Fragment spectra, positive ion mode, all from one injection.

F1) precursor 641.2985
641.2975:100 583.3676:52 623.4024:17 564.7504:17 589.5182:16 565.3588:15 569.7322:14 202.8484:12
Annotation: Composition C36H41N4O7+; not identified further. A better scan would help confirm this. Retention time: 5.5 min.

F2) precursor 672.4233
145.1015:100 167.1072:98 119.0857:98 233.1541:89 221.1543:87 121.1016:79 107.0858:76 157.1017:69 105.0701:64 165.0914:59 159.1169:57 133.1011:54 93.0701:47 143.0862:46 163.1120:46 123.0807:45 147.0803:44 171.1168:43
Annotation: Fragments with one fitting formula: 171.1168 C13H15+, 167.1072 C10H15O2+, 165.0914 C10H13O2+, 163.1120 C11H15O+, 159.1169 C12H15+, 157.1017 C12H13+, 145.1015 C11H13+, 143.0862 C11H11+, 133.1011 C10H13+, 123.0807 C8H11O+, 121.1016 C9H13+, 119.0857 C9H11+, 107.0858 C8H11+, 105.0701 C8H9+, 93.0701 C7H9+. Formula candidates: C37H58N3O8+ (96% of fragment height). Retention time: 5.6 min.

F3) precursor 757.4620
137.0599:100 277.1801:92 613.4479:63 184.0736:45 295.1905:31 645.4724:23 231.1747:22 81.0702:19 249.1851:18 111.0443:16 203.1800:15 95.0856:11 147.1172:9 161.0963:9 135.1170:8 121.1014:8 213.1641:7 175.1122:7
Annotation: Fragments with one fitting formula: 147.1172 C11H15+, 137.0599 C8H9O2+, 135.1170 C10H15+, 121.1014 C9H13+, 111.0443 C6H7O2+, 95.0856 C7H11+, 81.0702 C6H9+. Retention time: 5.6 min.

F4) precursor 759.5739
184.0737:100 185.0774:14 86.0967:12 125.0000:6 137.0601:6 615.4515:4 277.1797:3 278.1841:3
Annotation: Lipid PC 34:2 (C42H80NO8P, [M+H]+); chains and positions are not fixed. What was isolated is the M+1 isotope of that ion. (p = 0.91). Retention time: 5.6 min.

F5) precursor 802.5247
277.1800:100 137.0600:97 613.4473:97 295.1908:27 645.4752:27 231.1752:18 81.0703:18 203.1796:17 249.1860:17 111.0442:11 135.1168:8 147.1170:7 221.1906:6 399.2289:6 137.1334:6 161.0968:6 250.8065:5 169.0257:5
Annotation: Fragments with one fitting formula: 147.1170 C11H15+, 137.0600 C8H9O2+, 135.1168 C10H15+, 111.0442 C6H7O2+, 81.0703 C6H9+. Retention time: 5.7 min.

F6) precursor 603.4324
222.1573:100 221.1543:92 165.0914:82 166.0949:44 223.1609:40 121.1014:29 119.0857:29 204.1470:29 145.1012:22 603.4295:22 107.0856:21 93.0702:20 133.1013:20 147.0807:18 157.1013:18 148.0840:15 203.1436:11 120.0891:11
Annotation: Fragments with one fitting formula: 165.0914 C10H13O2+, 157.1013 C12H13+, 145.1012 C11H13+, 133.1013 C10H13+, 121.1014 C9H13+, 119.0857 C9H11+, 107.0856 C8H11+, 93.0702 C7H9+. Retention time: 5.8 min.

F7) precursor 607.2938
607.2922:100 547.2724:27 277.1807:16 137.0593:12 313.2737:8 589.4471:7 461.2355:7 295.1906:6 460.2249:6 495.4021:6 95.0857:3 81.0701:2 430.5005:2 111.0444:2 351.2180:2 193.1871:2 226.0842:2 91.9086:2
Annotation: Best ion formula, uncertain: C36H39N4O5+. (p = 0.50). Retention time: 6.2 min.
Chance of each structure for C36H38N4O5 [M+H]+: C=CC1=C(C)c2cc3nc(c4c5[nH]c(cc6[nH]c(cc1n2)c(C)c6CC)c(C)c5C(=O)OC(=O)C4)C(CCCOC(C)=O)C3C, p=0.11; CCC1=C(C)C2=NC1=CC1=NC3=C(CC(=O)C3=C1C)C1=NC(=CC3=NC(=C2)C(C(C)OC(C)=O)=C3C)C(C)C1CCC(=O)OC (in silico), p=0.05; C=Cc1c(C)c2cc3nc(c4c5[nH]c(cc6nc(cc1[nH]2)C(C)=C6CC)c(C)c5=C(O)C4C(=O)OC)C(CCC(=O)OC)C=3C, p=0.05; other, p=0.79
Peaks: 81.0701 C6H9+; 95.0857 C7H11+; 111.0444 C6H7O2+; 137.0593 C8H9O2+; 277.1807 C17H25O3+; 295.1906 C17H27O4+; 460.2249 C27H30N3O4+ loss of C9H9NO; 547.2724 C34H35N4O3+ loss of C2H4O2; 607.2922 precursor

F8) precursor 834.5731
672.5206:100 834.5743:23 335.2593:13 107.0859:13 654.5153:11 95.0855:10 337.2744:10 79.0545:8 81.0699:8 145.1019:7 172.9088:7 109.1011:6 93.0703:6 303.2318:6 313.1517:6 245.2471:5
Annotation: Mass differences fit C6H10O5 to 672.5206. Fragments with one fitting formula: 145.1019 C11H13+, 109.1011 C8H13+, 107.0859 C8H11+, 95.0855 C7H11+, 93.0703 C7H9+, 81.0699 C6H9+, 79.0545 C6H7+. Retention time: 6.4 min.

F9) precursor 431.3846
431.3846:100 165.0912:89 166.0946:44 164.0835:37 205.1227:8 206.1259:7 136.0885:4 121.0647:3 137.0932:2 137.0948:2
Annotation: Formula candidates: C24H51N2O4+ (89% of fragment height). If C24H51N2O4+: assigned ions: 205.1227 C13H17O2+, 165.0912 C10H13O2+. Retention time: 6.9 min.

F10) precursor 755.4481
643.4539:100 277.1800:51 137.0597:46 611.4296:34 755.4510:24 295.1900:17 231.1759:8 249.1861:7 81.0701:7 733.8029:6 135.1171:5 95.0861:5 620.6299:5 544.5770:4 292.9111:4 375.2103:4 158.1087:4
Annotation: Fragments with one fitting formula: 135.1171 C10H15+, 95.0861 C7H11+, 81.0701 C6H9+. Retention time: 7.6 min.

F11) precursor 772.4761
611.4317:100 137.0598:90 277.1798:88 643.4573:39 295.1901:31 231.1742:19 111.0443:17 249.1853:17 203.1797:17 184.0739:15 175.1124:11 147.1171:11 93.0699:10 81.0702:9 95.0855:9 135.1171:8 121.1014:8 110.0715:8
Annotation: Fragments with one fitting formula: 147.1171 C11H15+, 135.1171 C10H15+, 121.1014 C9H13+, 111.0443 C6H7O2+, 110.0715 C5H8N3+, 95.0855 C7H11+, 93.0699 C7H9+, 81.0702 C6H9+. Retention time: 7.7 min.

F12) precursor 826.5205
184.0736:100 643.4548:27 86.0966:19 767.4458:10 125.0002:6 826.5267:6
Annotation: Mass differences fit C3H9N to 767.4458. Fragments with one fitting formula: 86.0966 C5H12N+. Retention time: 7.7 min.

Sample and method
Organism: Cucumis melo
MS platform: Q Exactive
Material: leaf 2
Treatment: Pseudomonas 1606 and 3610 together
Title: bacterized plants
MassIVE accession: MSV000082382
